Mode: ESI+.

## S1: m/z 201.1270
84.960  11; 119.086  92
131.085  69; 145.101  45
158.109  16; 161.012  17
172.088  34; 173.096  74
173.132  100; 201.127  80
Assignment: Low-mass fragments fit 173.132 C13H17+, 145.101 C11H13+, 131.085 C10H11+, 119.086 C9H11+. No confident formula. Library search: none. RT = 2251 s

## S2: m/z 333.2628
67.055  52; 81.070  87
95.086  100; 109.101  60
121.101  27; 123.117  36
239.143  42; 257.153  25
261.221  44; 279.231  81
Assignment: Low-mass fragments fit 123.117 C9H15+, 109.101 C8H13+, 95.086 C7H11+. No confident formula. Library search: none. RT = 2254 s

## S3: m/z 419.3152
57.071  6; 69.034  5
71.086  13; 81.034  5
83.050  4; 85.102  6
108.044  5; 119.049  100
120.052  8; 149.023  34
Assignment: Low-mass fragments fit 108.044 C6H6NO+, 85.102 C6H13+. No confident formula. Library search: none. RT = 2255 s

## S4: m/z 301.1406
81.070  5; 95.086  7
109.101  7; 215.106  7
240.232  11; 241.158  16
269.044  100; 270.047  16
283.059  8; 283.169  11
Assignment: Low-mass fragments fit 109.101 C8H13+, 95.086 C7H11+. No confident formula. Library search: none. RT = 2259 s

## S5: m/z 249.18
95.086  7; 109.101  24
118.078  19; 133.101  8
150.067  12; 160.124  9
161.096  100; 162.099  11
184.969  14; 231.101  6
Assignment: No confident formula. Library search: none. RT = 2260 s

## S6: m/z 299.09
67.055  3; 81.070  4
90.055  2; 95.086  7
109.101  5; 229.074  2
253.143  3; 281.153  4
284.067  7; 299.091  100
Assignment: Low-mass fragments fit 109.101 C8H13+, 95.086 C7H11+. No confident formula. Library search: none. RT = 2264 s

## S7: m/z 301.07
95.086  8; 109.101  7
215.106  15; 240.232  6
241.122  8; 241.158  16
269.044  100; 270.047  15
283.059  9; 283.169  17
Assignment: Low-mass fragments fit 95.086 C7H11+. No confident formula. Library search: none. RT = 2265 s

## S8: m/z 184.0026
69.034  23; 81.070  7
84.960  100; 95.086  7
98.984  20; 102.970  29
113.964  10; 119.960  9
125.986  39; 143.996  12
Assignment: No confident formula. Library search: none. RT = 2268 s

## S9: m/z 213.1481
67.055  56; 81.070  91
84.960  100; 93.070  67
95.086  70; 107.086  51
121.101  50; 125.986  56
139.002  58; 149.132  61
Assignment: Low-mass fragments fit 149.132 C11H17+, 107.086 C8H11+, 95.086 C7H11+, 93.070 C7H9+. No confident formula. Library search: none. RT = 2274 s

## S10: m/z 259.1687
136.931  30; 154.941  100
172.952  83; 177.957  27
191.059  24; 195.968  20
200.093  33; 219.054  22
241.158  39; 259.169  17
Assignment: No confident formula. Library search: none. RT = 2279 s

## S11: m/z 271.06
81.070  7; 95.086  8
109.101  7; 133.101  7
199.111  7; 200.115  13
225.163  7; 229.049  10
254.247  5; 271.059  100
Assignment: No confident formula. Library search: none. RT = 2279 s

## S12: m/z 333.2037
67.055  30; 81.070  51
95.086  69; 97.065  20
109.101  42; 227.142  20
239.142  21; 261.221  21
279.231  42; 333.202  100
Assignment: Low-mass fragments fit 109.101 C8H13+, 97.065 C6H9O+, 95.086 C7H11+. No confident formula. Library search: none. RT = 2280 s

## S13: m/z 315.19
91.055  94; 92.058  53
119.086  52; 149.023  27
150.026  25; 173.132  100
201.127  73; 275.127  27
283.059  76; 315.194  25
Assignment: Low-mass fragments fit 173.132 C13H17+, 119.086 C9H11+. No confident formula. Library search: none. RT = 2285 s

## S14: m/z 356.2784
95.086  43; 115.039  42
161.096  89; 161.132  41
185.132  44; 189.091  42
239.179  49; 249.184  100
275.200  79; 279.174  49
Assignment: Low-mass fragments fit 115.039 C5H7O3+, 95.086 C7H11+. No confident formula. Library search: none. RT = 2285 s

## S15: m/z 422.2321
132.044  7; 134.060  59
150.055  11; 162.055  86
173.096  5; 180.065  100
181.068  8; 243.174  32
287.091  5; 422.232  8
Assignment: No confident formula. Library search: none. RT = 2286 s

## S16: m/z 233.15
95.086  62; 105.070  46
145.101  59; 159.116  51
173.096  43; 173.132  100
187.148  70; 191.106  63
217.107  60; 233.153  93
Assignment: Low-mass fragments fit 159.116 C12H15+, 95.086 C7H11+. No confident formula. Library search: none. RT = 2287 s

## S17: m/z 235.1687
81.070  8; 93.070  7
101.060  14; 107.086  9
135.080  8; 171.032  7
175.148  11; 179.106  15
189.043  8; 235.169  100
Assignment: Low-mass fragments fit 135.080 C9H11O+, 107.086 C8H11+, 101.060 C5H9O2+, 93.070 C7H9+. No confident formula. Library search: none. RT = 2290 s

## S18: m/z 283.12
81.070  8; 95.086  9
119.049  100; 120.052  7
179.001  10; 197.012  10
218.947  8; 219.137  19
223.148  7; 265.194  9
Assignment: Low-mass fragments fit 95.086 C7H11+. No confident formula. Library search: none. RT = 2292 s

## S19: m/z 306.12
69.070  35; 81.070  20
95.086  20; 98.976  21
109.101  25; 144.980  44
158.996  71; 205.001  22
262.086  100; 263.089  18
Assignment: Low-mass fragments fit 109.101 C8H13+, 95.086 C7H11+. No confident formula. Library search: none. RT = 2292 s

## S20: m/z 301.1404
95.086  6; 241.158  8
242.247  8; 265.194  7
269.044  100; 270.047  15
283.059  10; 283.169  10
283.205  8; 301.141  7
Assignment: Low-mass fragments fit 95.086 C7H11+. No confident formula. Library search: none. RT = 2306 s

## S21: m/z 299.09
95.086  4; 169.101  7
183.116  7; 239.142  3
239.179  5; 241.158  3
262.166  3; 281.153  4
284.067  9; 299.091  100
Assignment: Low-mass fragments fit 169.101 C13H13+, 95.086 C7H11+. No confident formula. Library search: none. RT = 2306 s

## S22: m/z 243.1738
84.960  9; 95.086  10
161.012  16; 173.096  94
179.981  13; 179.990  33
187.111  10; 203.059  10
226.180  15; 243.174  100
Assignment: Low-mass fragments fit 95.086 C7H11+. No confident formula. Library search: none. RT = 2309 s

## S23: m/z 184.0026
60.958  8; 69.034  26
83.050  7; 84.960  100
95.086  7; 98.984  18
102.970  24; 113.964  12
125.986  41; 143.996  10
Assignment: No confident formula. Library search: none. RT = 2314 s

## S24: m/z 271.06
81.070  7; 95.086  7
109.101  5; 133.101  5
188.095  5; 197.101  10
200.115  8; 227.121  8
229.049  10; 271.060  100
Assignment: No confident formula. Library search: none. RT = 2316 s

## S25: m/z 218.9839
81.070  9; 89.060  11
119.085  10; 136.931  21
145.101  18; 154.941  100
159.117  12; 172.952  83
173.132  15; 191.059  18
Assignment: No confident formula. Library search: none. RT = 2318 s

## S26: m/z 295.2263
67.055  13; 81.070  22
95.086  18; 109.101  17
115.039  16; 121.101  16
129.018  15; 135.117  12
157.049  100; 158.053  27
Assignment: Low-mass fragments fit 135.117 C10H15+, 115.039 C5H7O3+, 109.101 C8H13+, 95.086 C7H11+. No confident formula. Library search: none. RT = 2322 s

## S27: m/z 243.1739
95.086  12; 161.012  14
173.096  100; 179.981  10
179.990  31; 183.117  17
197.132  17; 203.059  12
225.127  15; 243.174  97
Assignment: Low-mass fragments fit 95.086 C7H11+. No confident formula. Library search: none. RT = 2330 s

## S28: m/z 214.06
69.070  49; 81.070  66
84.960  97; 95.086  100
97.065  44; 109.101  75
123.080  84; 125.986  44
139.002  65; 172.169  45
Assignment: No confident formula. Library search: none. RT = 2333 s

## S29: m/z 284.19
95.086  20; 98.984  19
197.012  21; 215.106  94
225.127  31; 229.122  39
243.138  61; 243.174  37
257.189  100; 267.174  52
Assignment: Reads as calcium adduct ion (CaC12H28N4O+). Confidence 0.54. RT = 2335 s

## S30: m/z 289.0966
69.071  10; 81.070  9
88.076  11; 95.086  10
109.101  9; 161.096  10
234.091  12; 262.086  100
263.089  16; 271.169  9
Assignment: Low-mass fragments fit 109.101 C8H13+, 95.086 C7H11+. No confident formula. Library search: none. RT = 2335 s

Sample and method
Organism or sample type: Aspergillus wentii
Acquired on: Q Exactive
Data set: FAC-MS A terreus
